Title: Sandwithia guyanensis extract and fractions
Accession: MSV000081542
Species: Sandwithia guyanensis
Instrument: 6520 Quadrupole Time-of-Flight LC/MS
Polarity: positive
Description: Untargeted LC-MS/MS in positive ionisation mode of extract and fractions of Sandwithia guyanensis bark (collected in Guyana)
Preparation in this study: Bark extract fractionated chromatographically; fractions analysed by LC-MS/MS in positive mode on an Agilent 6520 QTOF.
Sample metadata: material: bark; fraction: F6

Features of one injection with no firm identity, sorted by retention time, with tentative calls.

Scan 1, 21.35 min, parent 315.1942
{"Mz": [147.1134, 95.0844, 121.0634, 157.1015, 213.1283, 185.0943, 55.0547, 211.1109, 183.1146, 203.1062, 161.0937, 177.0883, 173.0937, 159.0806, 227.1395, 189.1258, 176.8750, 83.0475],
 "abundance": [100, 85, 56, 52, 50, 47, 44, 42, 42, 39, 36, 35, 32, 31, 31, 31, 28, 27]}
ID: The ion is C20H27O3+.

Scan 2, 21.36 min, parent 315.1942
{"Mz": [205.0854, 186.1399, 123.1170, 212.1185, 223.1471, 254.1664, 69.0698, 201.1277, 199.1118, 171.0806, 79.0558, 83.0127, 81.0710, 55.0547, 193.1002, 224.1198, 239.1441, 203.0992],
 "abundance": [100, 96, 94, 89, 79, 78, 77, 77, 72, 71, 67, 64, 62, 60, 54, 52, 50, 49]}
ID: C20H27O3+; most likely C20H26O3 as [M+H]+. No structure assigned. Confidence 0.84.
Peak formulas, by exact mass: 55.0547 = C4H7+; 69.0698 = C5H9+; 83.0127 = C4H3O2+; 123.1170 = C9H15+; 171.0806 = C12H11O+; 186.1399 = C14H18+•; 199.1118 = C14H15O+; 201.1277 = C14H17O+; 205.0854 = C12H13O3+; 224.1198 = C16H16O+•; 239.1441 = C17H19O+ (loss of C3H8O2); 254.1664 = C18H22O+•
Chance of each structure for C20H26O3 [M+H]+: 4-Oxoretinoic acid, CC(C=CC1=C(C)C(=O)CCC1(C)C)=CC=CC(C)=CC(=O)O, p=0.16; Taxodione, CC(C)C1=CC2=CC(=O)C3C(C)(C)CCCC3(C)C2=C(O)C1=O, p=0.05; CC1=C2CC3=C(CC2OC1=O)C1(C)CCCC(C)(C)C1CC3=O, p=0.05; none of these, p=0.74

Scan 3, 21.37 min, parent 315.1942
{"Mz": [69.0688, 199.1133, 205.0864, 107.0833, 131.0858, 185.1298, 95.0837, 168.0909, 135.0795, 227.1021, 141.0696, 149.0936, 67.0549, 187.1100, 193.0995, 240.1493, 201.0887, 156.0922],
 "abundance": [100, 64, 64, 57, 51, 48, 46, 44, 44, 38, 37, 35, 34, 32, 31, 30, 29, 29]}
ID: C20H27O3+; most likely C20H26O3 as [M+H]+. No structure assigned.

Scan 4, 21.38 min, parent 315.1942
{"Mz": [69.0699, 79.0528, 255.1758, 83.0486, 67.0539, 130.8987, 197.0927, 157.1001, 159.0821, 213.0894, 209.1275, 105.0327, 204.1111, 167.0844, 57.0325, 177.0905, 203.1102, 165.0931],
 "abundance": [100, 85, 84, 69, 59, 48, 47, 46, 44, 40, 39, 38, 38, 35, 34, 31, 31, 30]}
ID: C20H27O3+; most likely C20H26O3 as [M+H]+. No structure assigned.

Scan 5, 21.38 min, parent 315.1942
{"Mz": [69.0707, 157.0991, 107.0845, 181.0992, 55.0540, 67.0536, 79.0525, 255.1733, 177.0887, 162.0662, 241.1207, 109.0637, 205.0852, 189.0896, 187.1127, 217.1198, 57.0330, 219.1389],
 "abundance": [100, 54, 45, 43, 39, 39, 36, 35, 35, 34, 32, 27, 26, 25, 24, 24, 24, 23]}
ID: The ion is C20H27O3+.

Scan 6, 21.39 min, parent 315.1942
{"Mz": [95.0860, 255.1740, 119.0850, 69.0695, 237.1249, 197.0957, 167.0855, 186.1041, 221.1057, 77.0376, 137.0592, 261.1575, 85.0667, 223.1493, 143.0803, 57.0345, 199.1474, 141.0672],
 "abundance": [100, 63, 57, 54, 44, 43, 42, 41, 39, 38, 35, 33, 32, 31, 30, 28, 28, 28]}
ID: The ion is C20H27O3+.

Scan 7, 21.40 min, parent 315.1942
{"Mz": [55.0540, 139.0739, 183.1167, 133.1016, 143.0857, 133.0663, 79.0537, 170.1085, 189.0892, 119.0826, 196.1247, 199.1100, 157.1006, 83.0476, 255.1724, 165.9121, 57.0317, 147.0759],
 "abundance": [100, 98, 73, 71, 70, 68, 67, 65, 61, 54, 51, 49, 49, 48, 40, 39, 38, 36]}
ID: The ion is C20H27O3+.

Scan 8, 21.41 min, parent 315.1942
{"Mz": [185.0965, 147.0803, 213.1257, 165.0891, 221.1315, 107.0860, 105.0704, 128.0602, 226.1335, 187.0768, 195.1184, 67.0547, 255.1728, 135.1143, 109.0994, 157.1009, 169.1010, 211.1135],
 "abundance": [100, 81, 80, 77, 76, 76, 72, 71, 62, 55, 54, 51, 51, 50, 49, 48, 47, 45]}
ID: The ion is C20H27O3+.

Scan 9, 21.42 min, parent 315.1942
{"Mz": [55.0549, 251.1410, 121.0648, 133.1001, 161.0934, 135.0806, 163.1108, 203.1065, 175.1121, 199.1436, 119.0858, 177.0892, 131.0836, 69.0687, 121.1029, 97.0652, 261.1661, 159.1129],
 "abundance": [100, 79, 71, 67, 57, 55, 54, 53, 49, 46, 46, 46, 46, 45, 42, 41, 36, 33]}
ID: C20H27O3+; most likely C20H26O3 as [M+H]+. No structure assigned.

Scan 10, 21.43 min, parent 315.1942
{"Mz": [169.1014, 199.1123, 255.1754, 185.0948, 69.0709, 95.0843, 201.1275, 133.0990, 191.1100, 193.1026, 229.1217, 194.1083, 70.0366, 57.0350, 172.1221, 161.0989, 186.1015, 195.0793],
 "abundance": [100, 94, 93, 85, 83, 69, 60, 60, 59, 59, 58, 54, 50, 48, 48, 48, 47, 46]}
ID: C20H27O3+; most likely C20H26O3 as [M+H]+. No structure assigned.

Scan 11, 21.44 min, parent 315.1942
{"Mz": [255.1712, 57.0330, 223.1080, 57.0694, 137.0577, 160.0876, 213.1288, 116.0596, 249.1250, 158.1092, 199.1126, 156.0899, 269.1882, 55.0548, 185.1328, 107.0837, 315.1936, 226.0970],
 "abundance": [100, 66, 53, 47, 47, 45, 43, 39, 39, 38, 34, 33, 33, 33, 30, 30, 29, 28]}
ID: The ion is C20H27O3+.

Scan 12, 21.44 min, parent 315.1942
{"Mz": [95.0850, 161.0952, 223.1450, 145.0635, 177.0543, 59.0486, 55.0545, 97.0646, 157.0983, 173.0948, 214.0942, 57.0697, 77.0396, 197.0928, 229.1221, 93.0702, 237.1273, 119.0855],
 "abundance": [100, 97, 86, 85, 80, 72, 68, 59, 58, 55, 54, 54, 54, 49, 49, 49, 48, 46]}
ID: The ion is C20H27O3+.

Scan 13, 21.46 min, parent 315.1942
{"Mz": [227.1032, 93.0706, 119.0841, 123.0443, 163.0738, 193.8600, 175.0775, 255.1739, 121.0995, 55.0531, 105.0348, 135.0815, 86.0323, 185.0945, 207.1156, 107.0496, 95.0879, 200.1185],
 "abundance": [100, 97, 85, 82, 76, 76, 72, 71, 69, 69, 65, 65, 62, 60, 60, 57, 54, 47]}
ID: The ion is C20H27O3+.

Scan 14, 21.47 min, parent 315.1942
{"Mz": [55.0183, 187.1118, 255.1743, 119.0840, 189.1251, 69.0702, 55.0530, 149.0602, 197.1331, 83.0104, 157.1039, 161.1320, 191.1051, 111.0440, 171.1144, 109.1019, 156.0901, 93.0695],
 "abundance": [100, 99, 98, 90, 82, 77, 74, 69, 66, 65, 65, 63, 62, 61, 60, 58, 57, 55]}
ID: The ion is C20H27O3+.

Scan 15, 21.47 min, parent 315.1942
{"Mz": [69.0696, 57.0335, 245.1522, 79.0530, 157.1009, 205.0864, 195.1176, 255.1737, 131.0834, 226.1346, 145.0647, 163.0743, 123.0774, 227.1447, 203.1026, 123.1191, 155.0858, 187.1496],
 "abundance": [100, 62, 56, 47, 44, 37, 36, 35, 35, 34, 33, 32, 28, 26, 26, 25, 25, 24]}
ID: The ion is C20H27O3+.

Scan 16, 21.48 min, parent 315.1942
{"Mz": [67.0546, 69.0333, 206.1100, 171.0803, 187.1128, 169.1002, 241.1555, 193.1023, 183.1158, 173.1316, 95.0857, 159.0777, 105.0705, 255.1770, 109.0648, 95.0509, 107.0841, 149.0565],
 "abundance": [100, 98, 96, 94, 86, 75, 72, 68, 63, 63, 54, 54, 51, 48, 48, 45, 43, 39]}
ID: The ion is C20H27O3+.

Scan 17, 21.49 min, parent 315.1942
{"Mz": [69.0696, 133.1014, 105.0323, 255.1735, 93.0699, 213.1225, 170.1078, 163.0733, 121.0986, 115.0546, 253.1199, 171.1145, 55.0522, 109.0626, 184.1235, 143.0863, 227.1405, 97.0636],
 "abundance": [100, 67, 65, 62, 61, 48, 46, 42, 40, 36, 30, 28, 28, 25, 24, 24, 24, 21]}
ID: The ion is C20H27O3+.

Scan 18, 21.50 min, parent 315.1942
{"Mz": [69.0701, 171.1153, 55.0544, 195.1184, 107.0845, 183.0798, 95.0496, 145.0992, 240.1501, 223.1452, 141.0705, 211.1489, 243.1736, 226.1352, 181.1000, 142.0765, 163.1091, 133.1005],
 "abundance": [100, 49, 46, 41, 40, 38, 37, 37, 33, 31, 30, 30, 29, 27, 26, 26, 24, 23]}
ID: The ion is C20H27O3+.

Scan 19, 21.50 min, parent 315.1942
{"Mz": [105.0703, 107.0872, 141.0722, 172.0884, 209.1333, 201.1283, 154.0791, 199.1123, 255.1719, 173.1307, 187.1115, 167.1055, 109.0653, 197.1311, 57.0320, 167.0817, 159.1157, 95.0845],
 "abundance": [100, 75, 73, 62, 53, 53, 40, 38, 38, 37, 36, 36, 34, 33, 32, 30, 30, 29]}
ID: The ion is C20H27O3+.

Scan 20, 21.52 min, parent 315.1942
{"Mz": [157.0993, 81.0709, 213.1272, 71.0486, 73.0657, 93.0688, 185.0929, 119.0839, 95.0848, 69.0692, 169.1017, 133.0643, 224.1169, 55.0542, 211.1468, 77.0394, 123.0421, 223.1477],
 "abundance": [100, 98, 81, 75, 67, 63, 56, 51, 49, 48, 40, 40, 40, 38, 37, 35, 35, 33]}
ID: The ion is C20H27O3+. Confidence 0.98.
Peak formulas, by exact mass: 55.0542 = C4H7+; 69.0692 = C5H9+; 71.0486 = C4H7O+; 73.0657 = C4H9O+; 77.0394 = C6H5+; 81.0709 = C6H9+; 95.0848 = C7H11+; 133.0643 = C9H9O+; 169.1017 = C13H13+; 213.1272 = C15H17O+; 223.1477 = C17H19+ (loss of C3H8O3)

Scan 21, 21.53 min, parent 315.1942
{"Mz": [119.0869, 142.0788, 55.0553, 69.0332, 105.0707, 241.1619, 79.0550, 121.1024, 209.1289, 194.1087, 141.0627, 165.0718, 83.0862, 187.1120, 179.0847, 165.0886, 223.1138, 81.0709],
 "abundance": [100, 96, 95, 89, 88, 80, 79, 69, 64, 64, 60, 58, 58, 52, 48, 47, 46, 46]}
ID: Ion formula probably C20H27O3+.

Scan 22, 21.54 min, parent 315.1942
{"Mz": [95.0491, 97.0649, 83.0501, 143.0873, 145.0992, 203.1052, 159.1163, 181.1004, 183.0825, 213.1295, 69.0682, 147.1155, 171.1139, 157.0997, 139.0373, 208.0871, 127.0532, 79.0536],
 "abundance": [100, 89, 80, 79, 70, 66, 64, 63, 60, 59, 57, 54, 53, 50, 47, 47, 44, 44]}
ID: The ion is C20H27O3+.

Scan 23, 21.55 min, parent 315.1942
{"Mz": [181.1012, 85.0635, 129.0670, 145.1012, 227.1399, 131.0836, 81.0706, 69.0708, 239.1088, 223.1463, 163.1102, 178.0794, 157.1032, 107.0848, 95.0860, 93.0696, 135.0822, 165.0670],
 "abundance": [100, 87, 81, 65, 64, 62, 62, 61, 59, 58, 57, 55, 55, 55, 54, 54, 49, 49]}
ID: C20H27O3+; most likely C20H26O3 as [M+H]+. No structure assigned. Much of the strong signal is not assigned to this ion.

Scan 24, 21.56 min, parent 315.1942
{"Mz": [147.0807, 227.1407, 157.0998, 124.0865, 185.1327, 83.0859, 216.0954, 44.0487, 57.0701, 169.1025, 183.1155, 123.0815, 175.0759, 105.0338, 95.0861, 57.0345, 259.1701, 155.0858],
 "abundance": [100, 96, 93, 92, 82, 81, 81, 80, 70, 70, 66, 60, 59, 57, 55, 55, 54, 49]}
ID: The ion is C20H27O3+.

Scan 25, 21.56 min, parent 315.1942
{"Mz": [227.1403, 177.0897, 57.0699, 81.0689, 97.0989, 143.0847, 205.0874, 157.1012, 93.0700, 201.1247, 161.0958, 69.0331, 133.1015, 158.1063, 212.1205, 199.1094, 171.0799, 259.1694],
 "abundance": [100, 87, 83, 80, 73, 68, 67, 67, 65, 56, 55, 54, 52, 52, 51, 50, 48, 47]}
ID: The ion is C20H27O3+.
